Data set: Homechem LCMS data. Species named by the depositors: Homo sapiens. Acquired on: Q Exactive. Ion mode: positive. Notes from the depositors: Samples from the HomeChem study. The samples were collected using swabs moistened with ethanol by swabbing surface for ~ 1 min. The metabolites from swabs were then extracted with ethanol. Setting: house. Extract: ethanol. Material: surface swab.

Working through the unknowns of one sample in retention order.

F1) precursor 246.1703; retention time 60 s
86.060/4 | 97.065/5 C6H9O+ | 99.044/26 C5H7O2+ | 115.075/18 C6H11O2+ | 127.076/10 C7H11O2+ | 143.070/2 | 151.075/3 | 159.102/2 | 187.097/100 C9H15O4+ | 200.068/10 | 217.075/4 | 218.078/14 | 228.064/2 | 246.170/38 C12H24NO4+ (precursor)
Likely formula C12H24NO4 ([M]+, ion C12H24NO4+). Class: Organonitrogen compounds.

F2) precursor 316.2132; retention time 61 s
81.070/2 | 84.081/5 C5H10N+ | 85.065/7 C5H9O+ | 87.044/2 | 99.044/6 C5H7O2+ | 102.091/5 C5H12NO+ | 115.039/6 C5H7O3+ | 123.117/6 C9H15+ | 144.066/3 | 159.065/24 C7H11O4+ | 176.092/21 C7H14NO4+ | 216.123/100 C10H18NO4+ | 298.134/2 | 316.212/74 C16H30NO5+ (precursor)
[M+H]+ of C16H29NO5; best candidate, uncertain: COC(=O)CCC(=O)OCCN1C(C)(C)CC(O)CC1(C)C.
Candidates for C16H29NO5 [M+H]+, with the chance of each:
- COC(=O)CCC(=O)OCCN1C(C)(C)CC(O)CC1(C)C (0.66)
- C=C(CC(=O)OC)OOCCN1C(C)(C)CC(O)CC1(C)C (0.06)
- COC(=O)CCC(=O)OCCN1C(C)(C)CCC(O)C1(C)C (0.03)
- something else (0.25)

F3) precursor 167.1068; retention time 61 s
81.070/25 C6H9+ | 91.054/20 C7H7+ | 93.070/26 C7H9+ | 97.065/18 C6H9O+ | 107.086/50 C8H11+ | 109.065/71 C7H9O+ | 121.065/32 C8H9O+ | 121.101/23 C9H13+ | 123.081/18 C8H11O+ | 125.060/41 C7H9O2+ | 125.096/36 C8H13O+ | 149.060/100 | 149.096/40 C10H13O+ | 167.107/69 C10H15O2+ (precursor)
Likely formula C10H14O2 ([M+H]+, ion C10H15O2+).

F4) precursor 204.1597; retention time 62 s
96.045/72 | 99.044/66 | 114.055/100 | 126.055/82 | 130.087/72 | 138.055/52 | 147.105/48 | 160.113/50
Ion formula probably C10H22NO3+.

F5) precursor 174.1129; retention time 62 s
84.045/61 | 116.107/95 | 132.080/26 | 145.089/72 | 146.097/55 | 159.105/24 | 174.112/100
Likely formula C8H15NO3 ([M+H]+, ion C8H16NO3+).

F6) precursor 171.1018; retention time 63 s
79.055/11 C6H7+ | 83.050/9 C5H7O+ | 97.065/12 C6H9O+ | 99.008/51 C4H3O3+ | 99.044/24 C5H7O2+ | 111.044/38 C6H7O2+ | 125.060/12 C7H9O2+ | 127.039/35 C6H7O3+ | 139.039/17 | 143.034/100 | 153.055/10 | 153.091/9 C9H13O2+ | 156.093/32 | 171.102/9 C9H15O3+ (precursor)
Likely formula C9H14O3 ([M+H]+, ion C9H15O3+).
Candidates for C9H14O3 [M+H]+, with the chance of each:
- 4-hydroxybut-2-enyl 2-methylbut-2-enoate, CC=C(C)C(=O)OCC=CCO (0.16)
- 4-hydroxybut-2-enyl 3-methylbut-2-enoate, CC(C)=CC(=O)OCC=CCO (0.07)
- 2-(Diethoxymethyl)furan, CCOC(OCC)c1ccco1 (0.04)
- something else (0.73)

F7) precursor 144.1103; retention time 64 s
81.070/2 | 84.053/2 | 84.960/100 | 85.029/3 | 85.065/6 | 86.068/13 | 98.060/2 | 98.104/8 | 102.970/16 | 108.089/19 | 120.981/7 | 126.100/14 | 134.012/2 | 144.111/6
Composition C8H15O2+; not identified further. The selected precursor is its M+1 isotope peak.

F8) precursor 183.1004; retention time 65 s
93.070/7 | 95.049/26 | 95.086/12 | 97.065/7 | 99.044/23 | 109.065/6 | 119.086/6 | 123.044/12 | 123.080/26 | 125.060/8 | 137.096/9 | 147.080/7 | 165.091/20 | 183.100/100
Neutral losses: 2 H2O to 147.080. Fragments with one fitting formula: 137.096 C9H13O+, 125.060 C7H9O2+, 123.080 C8H11O+, 123.044 C7H7O2+, 119.086 C9H11+, 109.065 C7H9O+, 99.044 C5H7O2+, 97.065 C6H9O+, 95.086 C7H11+, 95.049 C6H7O+, 93.070 C7H9+.

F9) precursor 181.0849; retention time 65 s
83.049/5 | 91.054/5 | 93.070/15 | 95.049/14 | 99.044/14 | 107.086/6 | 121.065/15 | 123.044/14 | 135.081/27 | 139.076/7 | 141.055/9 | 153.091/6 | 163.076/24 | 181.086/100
Fragments with one fitting formula: 141.055 C7H9O3+, 135.081 C9H11O+, 123.044 C7H7O2+, 121.065 C8H9O+, 107.086 C8H11+, 99.044 C5H7O2+, 95.049 C6H7O+, 93.070 C7H9+, 91.054 C7H7+, 83.049 C5H7O+. Often a marker: 91.054 (benzyl or tropylium); isomers are possible.

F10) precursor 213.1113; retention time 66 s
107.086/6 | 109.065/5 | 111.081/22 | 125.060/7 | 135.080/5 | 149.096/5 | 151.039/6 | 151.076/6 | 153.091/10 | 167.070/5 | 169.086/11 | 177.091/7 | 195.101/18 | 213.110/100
Neutral losses: H2O to 195.101, C2H6O to 167.070, C2H4O2 to 153.091. Fragments with one fitting formula: 149.096 C10H13O+, 125.060 C7H9O2+, 111.081 C7H11O+, 109.065 C7H9O+, 107.086 C8H11+.

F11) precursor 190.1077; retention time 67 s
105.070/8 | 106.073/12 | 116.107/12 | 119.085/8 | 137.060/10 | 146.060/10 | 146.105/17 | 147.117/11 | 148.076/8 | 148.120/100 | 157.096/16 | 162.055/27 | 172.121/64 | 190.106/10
Ion formula probably C8H16NO4+. A better scan would help confirm this. Some main peaks are unassigned, so the spectrum may be mixed.

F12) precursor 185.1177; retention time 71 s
95.049/22 C6H7O+ | 97.065/44 C6H9O+ | 99.044/40 C5H7O2+ | 107.086/22 C8H11+ | 111.081/46 C7H11O+ | 113.060/18 C6H9O2+ | 125.060/59 C7H9O2+ | 125.096/39 C8H13O+ | 139.112/23 C9H15O+ | 153.055/100 | 154.063/33 | 167.070/20 | 167.107/30 C10H15O2+ | 185.118/21 C10H17O3+ (precursor)
Likely formula C10H16O3 ([M+H]+, ion C10H17O3+).

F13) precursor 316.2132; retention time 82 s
81.070/4 | 84.081/4 C5H10N+ | 85.065/5 C5H9O+ | 87.044/4 | 99.044/8 C5H7O2+ | 102.092/7 C5H12NO+ | 115.039/6 C5H7O3+ | 123.117/5 C9H15+ | 144.066/2 | 159.066/27 C7H11O4+ | 176.092/25 C7H14NO4+ | 184.171/2 | 216.124/100 C10H18NO4+ | 316.212/89 C16H30NO5+ (precursor)
[M+H]+ of C16H29NO5; best candidate, uncertain: COC(=O)CCC(=O)OCCN1C(C)(C)CC(O)CC1(C)C.
Candidates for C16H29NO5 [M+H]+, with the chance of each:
- COC(=O)CCC(=O)OCCN1C(C)(C)CC(O)CC1(C)C (0.66)
- C=C(CC(=O)OC)OOCCN1C(C)(C)CC(O)CC1(C)C (0.06)
- COC(=O)CCC(=O)OCCN1C(C)(C)CCC(O)C1(C)C (0.03)
- something else (0.25)

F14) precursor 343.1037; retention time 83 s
81.034/14 C5H5O+ | 85.029/4 C4H5O2+ | 109.028/5 C6H5O2+ | 123.044/3 | 140.047/10 C7H8O3+• | 155.071/5 C8H11O3+ | 171.065/4 | 181.050/100 C9H9O4+ | 199.061/2 | 325.093/9 C15H17O8+
Tentatively COc1cc(C(=O)OCC2OC(O)C(O)C(O)C2O)cc(OC)c1O or a related isomer (C15H20O10, [M+H-H2O]+).
Candidates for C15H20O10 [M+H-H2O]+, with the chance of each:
- COc1cc(C(=O)OCC2OC(O)C(O)C(O)C2O)cc(OC)c1O (0.59)
- Benzoic acid + 1O, 2MeO, O-Hex, COc1cc(C(=O)OC2OC(CO)C(O)C(O)C2O)cc(OC)c1O (0.05)
- something else (0.36)

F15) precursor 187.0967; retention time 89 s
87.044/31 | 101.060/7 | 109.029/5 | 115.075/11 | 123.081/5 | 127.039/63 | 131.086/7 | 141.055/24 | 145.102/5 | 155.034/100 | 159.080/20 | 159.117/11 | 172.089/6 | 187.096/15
Ion formula probably C9H15O4+.

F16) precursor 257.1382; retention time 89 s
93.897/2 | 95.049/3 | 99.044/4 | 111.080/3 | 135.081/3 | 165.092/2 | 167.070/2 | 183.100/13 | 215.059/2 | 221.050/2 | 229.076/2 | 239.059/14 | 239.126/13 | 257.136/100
Neutral losses: C6H10O4 to 111.080. Fragments with one fitting formula: 165.092 C10H13O2+, 135.081 C9H11O+, 111.080 C7H11O+, 99.044 C5H7O2+, 95.049 C6H7O+.

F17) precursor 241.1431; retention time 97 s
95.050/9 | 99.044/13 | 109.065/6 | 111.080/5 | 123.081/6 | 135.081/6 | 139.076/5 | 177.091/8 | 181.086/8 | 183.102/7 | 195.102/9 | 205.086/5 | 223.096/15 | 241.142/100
Neutral losses: C2H6O to 195.102. Fragments with one fitting formula: 135.081 C9H11O+, 123.081 C8H11O+, 111.080 C7H11O+, 109.065 C7H9O+, 99.044 C5H7O2+, 95.050 C6H7O+.

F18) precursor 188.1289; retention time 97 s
97.101/35 C7H13+ | 99.081/82 C6H11O+ | 115.112/92 C7H15O+ | 119.978/3 | 127.039/4 | 128.042/8 | 128.107/21 C7H14NO+ | 129.091/100 C7H13O2+ | 142.123/80 C8H16NO+ | 148.828/3 | 152.148/3 | 156.038/12 | 166.007/3 | 188.129/14 C9H18NO3+ (precursor)
[M+H]+ of C9H17NO3; best candidate, uncertain: 2-amino-4-oxononanoic acid, CCCCCC(=O)CC(N)C(=O)O. Class: Carboxylic acids and derivatives.
Candidates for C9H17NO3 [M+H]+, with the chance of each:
- 2-amino-4-oxononanoic acid, CCCCCC(=O)CC(N)C(=O)O (0.52)
- something else (0.48)

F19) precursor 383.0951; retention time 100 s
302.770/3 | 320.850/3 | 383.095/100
Ion formula probably C15H20NaO10+. A better scan would help confirm this.

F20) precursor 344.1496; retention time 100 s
181.050/4 | 182.053/6 | 211.076/100 C14H11O2+ | 225.091/9 C15H13O2+ | 237.091/2 | 245.097/6 C18H13O+ | 249.091/4 C17H13O2+ | 263.107/11 C18H15O2+ | 267.102/3 | 270.113/5 C16H16NO3+ | 273.091/6 C19H13O2+ | 285.113/22 C17H17O4+ | 291.102/6 C19H15O3+ | 344.150/55 C19H22NO5+ (precursor)
Ion formula probably C19H22NO5+.

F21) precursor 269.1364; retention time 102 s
95.049/2 C6H7O+ | 97.065/2 C6H9O+ | 99.044/3 C5H7O2+ | 101.060/3 C5H9O2+ | 109.064/2 C7H9O+ | 123.081/2 C8H11O+ | 125.060/3 C7H9O2+ | 127.111/2 | 205.124/2 | 239.126/2 C11H20NaO4+ | 251.089/2 | 251.126/19 C12H20NaO4+ | 251.173/2 | 269.136/100 C12H22NaO5+ (precursor)
Composition C12H22NaO5+; not identified further. A better scan would help confirm this.

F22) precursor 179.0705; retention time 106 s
91.054/14 C7H7+ | 105.070/18 C8H9+ | 107.049/24 C7H7O+ | 119.049/45 C8H7O+ | 119.086/17 | 133.101/39 | 137.096/11 | 143.086/11 | 147.044/100 C9H7O2+ | 151.076/13 C9H11O2+ | 151.112/16 | 161.080/13 | 161.096/38 | 179.071/29 C10H11O3+ (precursor)
Tentatively Methyl 4-hydroxycinnamate, COC(=O)C=Cc1ccc(O)cc1 or a related isomer (C10H10O3, [M+H]+).
Candidates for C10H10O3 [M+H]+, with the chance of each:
- Methyl 4-hydroxycinnamate, COC(=O)C=Cc1ccc(O)cc1 (0.34)
- Coniferyl aldehyde, COc1cc(C=CC=O)ccc1O (0.07)
- something else (0.59)

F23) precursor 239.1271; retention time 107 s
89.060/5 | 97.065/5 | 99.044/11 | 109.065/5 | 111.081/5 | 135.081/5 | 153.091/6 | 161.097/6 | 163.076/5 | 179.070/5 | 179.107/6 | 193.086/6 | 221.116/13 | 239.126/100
Neutral losses: H2O to 221.116, C2H6O to 193.086, C2H4O2 to 179.107. Fragments with one fitting formula: 135.081 C9H11O+, 111.081 C7H11O+, 109.065 C7H9O+, 99.044 C5H7O2+, 97.065 C6H9O+, 89.060 C4H9O2+. Often a marker: 89.060 (polyethylene glycol unit); isomers are possible.

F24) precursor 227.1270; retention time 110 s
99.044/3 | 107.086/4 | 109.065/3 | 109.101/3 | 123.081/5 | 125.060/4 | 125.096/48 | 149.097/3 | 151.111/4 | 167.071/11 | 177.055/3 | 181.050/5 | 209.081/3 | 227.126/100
Fragments with one fitting formula: 149.097 C10H13O+, 125.096 C8H13O+, 125.060 C7H9O2+, 123.081 C8H11O+, 109.101 C8H13+, 109.065 C7H9O+, 107.086 C8H11+, 99.044 C5H7O2+.

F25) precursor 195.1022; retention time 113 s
79.055/4 | 93.070/7 C7H9+ | 95.049/3 | 107.086/14 C8H11+ | 109.065/6 C7H9O+ | 113.060/5 C6H9O2+ | 117.070/3 | 131.086/5 C10H11+ | 135.081/100 C9H11O+ | 138.066/40 | 149.096/14 C10H13O+ | 153.091/3 | 177.091/12 C11H13O2+ | 195.102/21 C11H15O3+ (precursor)
Likely formula C11H14O3 ([M+H]+, ion C11H15O3+).

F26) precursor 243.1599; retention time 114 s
81.070/26 C6H9+ | 95.049/52 C6H7O+ | 95.086/29 C7H11+ | 99.044/18 C5H7O2+ | 102.092/36 | 105.070/17 C8H9+ | 107.086/22 C8H11+ | 109.065/100 C7H9O+ | 123.081/82 C8H11O+ | 149.096/36 C10H13O+ | 151.076/22 | 155.070/19 C8H11O3+ | 167.107/20 C10H15O2+ | 207.102/18
Likely formula C13H22O4 ([M+H]+, ion C13H23O4+).

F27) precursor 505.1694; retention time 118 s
102.117/2 | 137.060/24 C8H9O2+ | 157.805/2 | 203.053/100 C6H12NaO6+ | 295.095/3 | 325.106/17 C17H18NaO5+ | 371.740/2 | 467.275/2 | 505.168/61 C23H30NaO11+ (precursor)
Tentatively Hovetrichoside A, COc1cc(C(CO)C(OC2OC(CO)C(O)C(O)C2O)c2ccc(O)c(OC)c2)ccc1O or a related isomer (C23H30O11, [M+Na]+). Class: Stilbenes.
Candidates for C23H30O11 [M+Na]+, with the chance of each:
- Hovetrichoside A, COc1cc(C(CO)C(OC2OC(CO)C(O)C(O)C2O)c2ccc(O)c(OC)c2)ccc1O (0.60)
- something else (0.40)

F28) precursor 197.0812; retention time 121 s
95.049/2 | 109.065/2 | 110.037/2 | 111.044/2 | 125.060/21 C7H9O2+ | 137.060/3 | 149.060/2 | 151.039/100 C8H7O3+ | 151.075/5 C9H11O2+ | 151.112/3 | 179.071/28 C10H11O3+ | 197.081/10 C10H13O4+ (precursor)
[M+H]+ of C10H12O4; best candidate, uncertain: beta-Hydroxypropiovanillone, COc1cc(C(=O)CCO)ccc1O. Class: Organooxygen compounds.
Candidates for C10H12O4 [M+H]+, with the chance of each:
- beta-Hydroxypropiovanillone, COc1cc(C(=O)CCO)ccc1O (0.59)
- 3-hydroxy-1-(3-hydroxy-4-methoxyphenyl)propan-1-one, COc1ccc(C(=O)CCO)cc1O (0.03)
- something else (0.38)

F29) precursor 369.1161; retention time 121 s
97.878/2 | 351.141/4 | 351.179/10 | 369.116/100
Composition C15H22NaO9+; not identified further. A better scan would help confirm this.
